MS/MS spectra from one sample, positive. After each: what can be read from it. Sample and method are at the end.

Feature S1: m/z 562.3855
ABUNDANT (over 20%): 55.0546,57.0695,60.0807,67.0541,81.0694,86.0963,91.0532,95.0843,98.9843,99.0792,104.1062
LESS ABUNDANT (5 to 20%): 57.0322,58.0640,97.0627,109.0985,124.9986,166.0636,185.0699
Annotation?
A weak lead: PE O-24:2, C29H56NO7P, [M+H]+. This ion alone may not settle the call. (p = 0.70). RT = 6.6 min.
Peaks: 55.0546 = C4H7+ | 57.0695 = C4H9+ | 58.0640 = C3H8N+ | 60.0807 = C3H10N+ | 67.0541 = C5H7+ | 81.0694 = C6H9+ | 86.0963 = C5H12N+ | 91.0532 = C7H7+ | 95.0843 = C7H11+ | 98.9843 = H4O4P+ | 99.0792 = C6H11O+ | 104.1062 = C5H14NO+ | 124.9986 = C2H6O4P+ | 166.0636 = C12H8N+

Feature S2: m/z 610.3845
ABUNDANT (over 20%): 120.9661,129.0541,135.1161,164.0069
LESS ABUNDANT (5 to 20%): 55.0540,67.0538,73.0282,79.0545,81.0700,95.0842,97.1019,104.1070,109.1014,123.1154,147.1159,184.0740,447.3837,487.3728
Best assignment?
Best ion formula, uncertain: C31H58NNaO7P+. Likely class: Glycerophospholipids. (p = 0.75). RT = 6.8 min.
Peaks: 55.0540 = C4H7+ | 67.0538 = C5H7+ | 73.0282 = C3H5O2+ | 79.0545 = C6H7+ | 81.0700 = C6H9+ | 97.1019 = C7H13+ | 104.1070 = C5H14NO+ | 109.1014 = C8H13+ | 129.0541 = C6H9O3+ | 135.1161 = C10H15+ | 147.1159 = C11H15+ | 164.0069 = C2H8NNaO4P+ | 184.0740 = C12H10NO+ | 447.3837 = C29H51O3+ | 487.3728 = C29H52NaO4+

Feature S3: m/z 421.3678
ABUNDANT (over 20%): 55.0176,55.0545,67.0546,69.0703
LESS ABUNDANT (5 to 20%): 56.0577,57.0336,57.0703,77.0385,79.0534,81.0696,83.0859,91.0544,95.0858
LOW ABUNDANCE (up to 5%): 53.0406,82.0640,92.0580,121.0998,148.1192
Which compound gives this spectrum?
Best ion formula, uncertain: C27H49O3+. (p = 0.88). RT = 6.9 min.
Peaks: 55.0176 = C3H3O+ | 55.0545 = C4H7+ | 57.0336 = C3H5O+ | 57.0703 = C4H9+ | 67.0546 = C5H7+ | 69.0703 = C5H9+ | 77.0385 = C6H5+ | 79.0534 = C6H7+ | 81.0696 = C6H9+ | 83.0859 = C6H11+ | 91.0544 = C7H7+ | 95.0858 = C7H11+

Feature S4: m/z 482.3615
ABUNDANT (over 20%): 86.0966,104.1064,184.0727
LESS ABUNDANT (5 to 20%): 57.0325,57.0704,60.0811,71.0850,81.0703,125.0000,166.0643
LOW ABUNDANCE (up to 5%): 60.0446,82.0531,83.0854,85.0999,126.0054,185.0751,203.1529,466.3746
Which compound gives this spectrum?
Ion C24H53NO6P+, likely [M+H]+ of C24H52NO6P; structure open. Likely class: Glycerophospholipids. (p = 0.93). RT = 7.0 min.
Peaks: 57.0325 = C3H5O+ | 57.0704 = C4H9+ | 60.0446 = C2H6NO+ | 60.0811 = C3H10N+ | 71.0850 = C5H11+ | 81.0703 = C6H9+ | 86.0966 = C5H12N+ | 104.1064 = C5H14NO+ | 125.0000 = C2H6O4P+ | 184.0727 = C5H15NO4P+

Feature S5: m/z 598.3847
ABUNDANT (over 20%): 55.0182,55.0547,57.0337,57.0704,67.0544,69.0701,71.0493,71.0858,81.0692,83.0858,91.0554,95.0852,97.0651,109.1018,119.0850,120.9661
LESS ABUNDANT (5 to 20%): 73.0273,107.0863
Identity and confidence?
Best ion formula, uncertain: C30H58NNaO7P+. Likely class: Glycerophospholipids. A better scan would help confirm this. (p = 0.81). RT = 7.2 min.
Peaks: 55.0182 = C3H3O+ | 55.0547 = C4H7+ | 57.0337 = C3H5O+ | 57.0704 = C4H9+ | 67.0544 = C5H7+ | 69.0701 = C5H9+ | 71.0493 = C4H7O+ | 71.0858 = C5H11+ | 73.0273 = C3H5O2+ | 81.0692 = C6H9+ | 83.0858 = C6H11+ | 95.0852 = C7H11+ | 97.0651 = C6H9O+ | 109.1018 = C8H13+ | 119.0850 = C9H11+

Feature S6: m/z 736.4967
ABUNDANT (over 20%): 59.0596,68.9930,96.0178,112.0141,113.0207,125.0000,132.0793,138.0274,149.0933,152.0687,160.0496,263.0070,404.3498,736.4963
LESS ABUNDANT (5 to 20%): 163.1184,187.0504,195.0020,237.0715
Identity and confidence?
Small ions: 59.0596 C2H7N2+. RT = 7.3 min

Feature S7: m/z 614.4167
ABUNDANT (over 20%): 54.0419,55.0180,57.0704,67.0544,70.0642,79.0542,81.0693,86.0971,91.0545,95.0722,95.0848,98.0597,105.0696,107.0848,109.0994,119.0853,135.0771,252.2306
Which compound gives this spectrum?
Formula candidates: C31H62NNaO7P+ (score 0.20, explains 96%). Small ions: 119.0853 C9H11+, 107.0848 C8H11+, 105.0696 C8H9+, 95.0848 C7H11+, 91.0545 C7H7+, 86.0971 C5H12N+, 81.0693 C6H9+, 79.0542 C6H7+, 70.0642 C4H8N+, 67.0544 C5H7+, 57.0704 C4H9+, 55.0180 C3H3O+. RT = 7.5 min

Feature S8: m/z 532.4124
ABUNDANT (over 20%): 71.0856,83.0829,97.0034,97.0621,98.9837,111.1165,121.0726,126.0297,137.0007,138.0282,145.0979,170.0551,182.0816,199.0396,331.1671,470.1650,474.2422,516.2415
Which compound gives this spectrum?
Small ions: 170.0551 C6H8N3O3+, 111.1165 C8H15+, 71.0856 C5H11+. RT = 7.6 min

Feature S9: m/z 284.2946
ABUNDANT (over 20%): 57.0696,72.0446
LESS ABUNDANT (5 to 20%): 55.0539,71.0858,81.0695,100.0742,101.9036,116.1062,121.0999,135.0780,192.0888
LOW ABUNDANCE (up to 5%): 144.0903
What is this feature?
Tentatively N,N-dimethylhexadecanamide, CCCCCCCCCCCCCCCC(=O)N(C)C or a related isomer (C18H37NO, [M+H]+). Likely class: Fatty Acyls. (p = 0.58). RT = 7.6 min.
Peaks: 55.0539 = C4H7+ | 57.0696 = C4H9+ | 71.0858 = C5H11+ | 72.0446 = C3H6NO+ | 81.0695 = C6H9+ | 116.1062 = C6H14NO+ | 121.0999 = C9H13+
Candidates for C18H37NO [M+H]+, with the chance of each: N,N-dimethylhexadecanamide, CCCCCCCCCCCCCCCC(=O)N(C)C: 0.58 | other: 0.42

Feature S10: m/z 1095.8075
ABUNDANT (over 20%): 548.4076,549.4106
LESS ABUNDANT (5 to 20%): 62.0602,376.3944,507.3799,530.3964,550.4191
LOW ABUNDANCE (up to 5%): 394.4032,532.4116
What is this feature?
Best ion formula, uncertain: C65H112N2O9P+. Some main peaks are unassigned, so the spectrum may be mixed. RT = 7.8 min

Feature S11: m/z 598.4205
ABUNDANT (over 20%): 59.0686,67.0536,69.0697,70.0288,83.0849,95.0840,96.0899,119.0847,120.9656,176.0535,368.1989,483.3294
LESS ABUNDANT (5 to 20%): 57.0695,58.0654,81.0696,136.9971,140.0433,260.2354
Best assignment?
Small ions: 119.0847 C9H11+, 83.0849 C6H11+, 81.0696 C6H9+, 70.0288 C3H4NO+, 69.0697 C5H9+, 67.0536 C5H7+, 58.0654 C3H8N+, 57.0695 C4H9+. RT = 8.0 min

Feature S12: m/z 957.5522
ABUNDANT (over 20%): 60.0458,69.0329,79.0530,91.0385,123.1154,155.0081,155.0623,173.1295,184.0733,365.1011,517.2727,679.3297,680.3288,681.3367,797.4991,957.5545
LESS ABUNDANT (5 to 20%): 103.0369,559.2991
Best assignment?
Small ions: 91.0385 C3H7O3+. RT = 8.1 min

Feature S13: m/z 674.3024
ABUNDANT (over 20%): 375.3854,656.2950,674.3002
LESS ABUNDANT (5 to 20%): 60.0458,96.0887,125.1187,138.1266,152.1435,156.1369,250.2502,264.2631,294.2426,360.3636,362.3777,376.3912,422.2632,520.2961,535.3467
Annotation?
Small ions: 152.1435 C10H18N+, 138.1266 C9H16N+. RT = 8.1 min

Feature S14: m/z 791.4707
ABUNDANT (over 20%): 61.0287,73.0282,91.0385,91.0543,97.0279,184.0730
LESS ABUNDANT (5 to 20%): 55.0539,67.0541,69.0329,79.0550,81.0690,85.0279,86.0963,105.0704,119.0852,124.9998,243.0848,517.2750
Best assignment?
Small ions: 119.0852 C9H11+, 105.0704 C8H9+, 91.0543 C7H7+, 91.0385 C3H7O3+, 86.0963 C5H12N+, 85.0279 C4H5O2+, 81.0690 C6H9+, 79.0550 C6H7+, 73.0282 C3H5O2+, 67.0541 C5H7+, 61.0287 C2H5O2+, 55.0539 C4H7+. RT = 8.5 min

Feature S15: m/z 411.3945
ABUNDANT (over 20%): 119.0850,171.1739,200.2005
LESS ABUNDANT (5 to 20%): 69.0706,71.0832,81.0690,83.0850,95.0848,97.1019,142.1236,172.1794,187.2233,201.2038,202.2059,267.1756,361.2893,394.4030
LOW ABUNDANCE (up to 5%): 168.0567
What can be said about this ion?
Formula candidates: C25H51N2O2+ (score 0.50, explains 55%). Small ions: 119.0850 C9H11+, 95.0848 C7H11+, 83.0850 C6H11+, 81.0690 C6H9+, 69.0706 C5H9+. RT = 8.5 min

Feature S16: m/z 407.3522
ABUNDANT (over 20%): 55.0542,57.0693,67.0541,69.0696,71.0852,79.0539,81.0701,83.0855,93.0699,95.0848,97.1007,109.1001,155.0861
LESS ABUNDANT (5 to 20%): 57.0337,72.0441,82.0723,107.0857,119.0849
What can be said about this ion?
Best ion formula, uncertain: C26H47O3+. (p = 0.59). RT = 8.6 min.
Peaks: 55.0542 = C4H7+ | 57.0337 = C3H5O+ | 57.0693 = C4H9+ | 67.0541 = C5H7+ | 69.0696 = C5H9+ | 71.0852 = C5H11+ | 79.0539 = C6H7+ | 81.0701 = C6H9+ | 83.0855 = C6H11+ | 93.0699 = C7H9+ | 95.0848 = C7H11+ | 97.1007 = C7H13+ | 107.0857 = C8H11+ | 109.1001 = C8H13+ | 119.0849 = C9H11+

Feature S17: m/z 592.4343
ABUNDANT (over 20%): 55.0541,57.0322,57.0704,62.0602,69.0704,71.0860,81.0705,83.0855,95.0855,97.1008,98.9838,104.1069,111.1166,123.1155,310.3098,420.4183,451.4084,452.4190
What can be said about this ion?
Best ion formula, uncertain: C31H63NO7P+. (p = 0.58). RT = 8.6 min.
Peaks: 55.0541 = C4H7+ | 57.0704 = C4H9+ | 62.0602 = C2H8NO+ | 69.0704 = C5H9+ | 71.0860 = C5H11+ | 81.0705 = C6H9+ | 83.0855 = C6H11+ | 95.0855 = C7H11+ | 97.1008 = C7H13+ | 98.9838 = H4O4P+ | 104.1069 = C5H14NO+ | 111.1166 = C8H15+ | 123.1155 = C9H15+ | 310.3098 = C20H40NO+ | 420.4183 = C28H54NO+

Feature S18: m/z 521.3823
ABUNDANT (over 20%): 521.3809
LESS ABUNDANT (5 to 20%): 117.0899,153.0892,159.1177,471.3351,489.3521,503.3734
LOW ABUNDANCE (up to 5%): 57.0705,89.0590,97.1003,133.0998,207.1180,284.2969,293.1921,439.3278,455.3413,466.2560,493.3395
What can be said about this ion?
Precursor loses CH4O to 489.3521. Small ions: 97.1003 C7H13+, 89.0590 C4H9O2+, 57.0705 C4H9+. RT = 8.6 min

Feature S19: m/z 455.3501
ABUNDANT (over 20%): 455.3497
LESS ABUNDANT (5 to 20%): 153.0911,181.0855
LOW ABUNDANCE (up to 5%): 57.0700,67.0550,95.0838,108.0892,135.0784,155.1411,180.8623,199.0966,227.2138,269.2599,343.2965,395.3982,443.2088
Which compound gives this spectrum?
Small ions: 67.0550 C5H7+, 57.0700 C4H9+. RT = 8.7 min

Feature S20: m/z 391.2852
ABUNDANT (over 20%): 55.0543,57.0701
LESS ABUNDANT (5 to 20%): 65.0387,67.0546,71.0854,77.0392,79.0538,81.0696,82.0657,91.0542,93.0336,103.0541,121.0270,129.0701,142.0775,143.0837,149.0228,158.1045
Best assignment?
[M+H]+ of C24H38O4; probably Diisooctyl phthalate, CC(C)CCCCCOC(=O)c1ccccc1C(=O)OCCCCCC(C)C or a near isomer. Likely class: Benzene and substituted derivatives. (p = 0.87). RT = 8.8 min.
Peaks: 55.0543 = C4H7+ | 57.0701 = C4H9+ | 65.0387 = C5H5+ | 67.0546 = C5H7+ | 71.0854 = C5H11+ | 77.0392 = C6H5+ | 79.0538 = C6H7+ | 81.0696 = C6H9+ | 91.0542 = C7H7+ | 93.0336 = C6H5O+ | 103.0541 = C8H7+ | 129.0701 = C10H9+ | 149.0228 = C8H5O3+
Candidates for C24H38O4 [M+H]+, with the chance of each: Diisooctyl phthalate, CC(C)CCCCCOC(=O)c1ccccc1C(=O)OCCCCCC(C)C: 0.46 | bis(2,5-dimethylhexyl) benzene-1,2-dicarboxylate, CC(C)CCC(C)COC(=O)c1ccccc1C(=O)OCC(C)CCC(C)C: 0.09 | Dioctyl Phthalate, CCCCCCCCOC(=O)c1ccccc1C(=O)OCCCCCCCC: 0.09 | other: 0.36

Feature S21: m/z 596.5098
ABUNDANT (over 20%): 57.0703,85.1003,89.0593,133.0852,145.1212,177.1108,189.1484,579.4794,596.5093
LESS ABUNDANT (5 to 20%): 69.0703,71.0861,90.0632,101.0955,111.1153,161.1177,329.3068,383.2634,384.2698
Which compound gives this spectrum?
Ion C32H70NO8+, likely [M+NH4]+ of C32H66O8; structure open. Likely class: Organooxygen compounds. (p = 0.75). RT = 9.1 min.
Peaks: 57.0703 = C4H9+ | 69.0703 = C5H9+ | 71.0861 = C5H11+ | 85.1003 = C6H13+ | 101.0955 = C6H13O+ | 145.1212 = C8H17O2+ | 161.1177 = C8H17O3+ | 189.1484 = C10H21O3+ | 383.2634 = C18H39O8+ | 579.4794 = C32H67O8+ (NH3 lost) | 596.5093 = C32H70NO8+ (precursor)
Candidates for C32H66O8 [M+NH4]+, with the chance of each: CCCCCCCCCCCCCCCCCCOCCOCCOCCOCCOCCOCCOCCO: 0.38 | CCCCCCCCCCOCCOCCOCCOCCOCCOCCOCCOCCCCCCCC: 0.13 | other: 0.49

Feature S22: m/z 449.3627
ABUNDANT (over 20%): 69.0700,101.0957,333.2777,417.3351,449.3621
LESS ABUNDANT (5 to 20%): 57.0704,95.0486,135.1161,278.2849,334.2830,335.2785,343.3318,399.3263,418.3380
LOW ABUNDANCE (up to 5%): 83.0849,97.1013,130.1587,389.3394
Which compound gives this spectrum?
Best ion formula, uncertain: C28H49O4+. (p = 0.81). RT = 9.1 min.
Peaks: 57.0704 = C4H9+ | 69.0700 = C5H9+ | 83.0849 = C6H11+ | 95.0486 = C6H7O+ | 97.1013 = C7H13+ | 101.0957 = C6H13O+ | 135.1161 = C10H15+ | 333.2777 = C22H37O2+ | 389.3394 = C26H45O2+ (C2H4O2 lost) | 399.3263 = C27H43O2+ (CH6O2 lost) | 417.3351 = C27H45O3+ (CH4O lost) | 449.3621 = C28H49O4+ (precursor)
Candidates for C28H48O4 [M+H]+, with the chance of each: CC(C)=CCCC(C)CCCC(C)=COC(=O)CCC(=O)OCCC(C)CC=CC(C)C: 0.08 | CCC1=C(OC(CO)CCCC(C)CCC=C(C)CCCC(C)C(=O)O)C(C)C(C)C=C1: 0.04 | other: 0.88

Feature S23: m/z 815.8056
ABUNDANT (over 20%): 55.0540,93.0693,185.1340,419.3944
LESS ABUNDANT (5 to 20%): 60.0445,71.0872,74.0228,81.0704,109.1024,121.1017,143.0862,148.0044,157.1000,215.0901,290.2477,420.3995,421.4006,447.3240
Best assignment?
Small ions: 157.1000 C12H13+, 121.1017 C9H13+, 93.0693 C7H9+, 81.0704 C6H9+, 74.0228 C2H4NO2+, 60.0445 C2H6NO+, 55.0540 C4H7+. RT = 9.7 min

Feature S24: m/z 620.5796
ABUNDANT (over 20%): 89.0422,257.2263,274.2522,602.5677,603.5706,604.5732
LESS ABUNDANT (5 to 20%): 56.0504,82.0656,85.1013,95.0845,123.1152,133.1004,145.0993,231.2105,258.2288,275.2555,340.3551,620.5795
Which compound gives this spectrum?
Formula candidates: C43H74NO+ (score 0.68, explains 65%). If right, neutral C43H73NO, [M+H]+. Under C43H74NO+: fragment formulas: 602.5677 C43H72N+, 340.3551 C22H46NO+, 274.2522 C19H32N+, 257.2263 C19H29+, 231.2105 C17H27+, 133.1004 C10H13+, 95.0845 C7H11+, 85.1013 C6H13+, 82.0656 C5H8N+. Precursor loses H2O to 602.5677. RT = 10.1 min

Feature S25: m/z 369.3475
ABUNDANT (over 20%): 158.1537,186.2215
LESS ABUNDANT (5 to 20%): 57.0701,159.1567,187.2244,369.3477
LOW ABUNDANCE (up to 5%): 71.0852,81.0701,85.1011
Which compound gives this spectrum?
Best ion formula, uncertain: C22H45N2O2+. (p = 0.67). RT = 10.1 min.
Peaks: 57.0701 = C4H9+ | 81.0701 = C6H9+ | 158.1537 = C9H20NO+ | 186.2215 = C12H28N+ | 369.3477 = C22H45N2O2+ (precursor)

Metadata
Source: Tunicata
Instrument: 6545 Q-TOF LC/MS
Preparation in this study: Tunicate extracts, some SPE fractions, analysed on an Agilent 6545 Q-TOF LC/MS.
Material: tunicate
Method: Agilent 6545 Q-TOF LC/MS
Data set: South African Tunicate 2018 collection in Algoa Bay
